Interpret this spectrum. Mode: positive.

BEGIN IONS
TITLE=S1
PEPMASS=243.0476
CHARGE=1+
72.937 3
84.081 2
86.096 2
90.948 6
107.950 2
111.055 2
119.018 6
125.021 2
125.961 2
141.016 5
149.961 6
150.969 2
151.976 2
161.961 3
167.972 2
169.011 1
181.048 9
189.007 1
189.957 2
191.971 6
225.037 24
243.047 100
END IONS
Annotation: Tentative composition C8H12NaO7+. Confidence 0.80. Observed at 2.2 min.
Peaks:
  125.021 = C4H6NaO3+
  141.016 = C4H6NaO4+
  169.011 = C5H6NaO5+ (loss of C3H6O2)
  181.048 = C7H10NaO4+ (loss of CH2O3)
  225.037 = C8H10NaO6+ (loss of H2O)
  243.047 = C8H12NaO7+ precursor

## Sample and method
Sample origin: Solanum lycopersicum
Acquired on: Q Exactive
Sample metadata: material: Seedling; time: 2 days post planting; method: Scherzo column, positive ESI, Q Exactive; extract: methanol-water (1:1)
Title: Tomato Endophyte Positive Mode
Keywords: Tomato, Endophyte
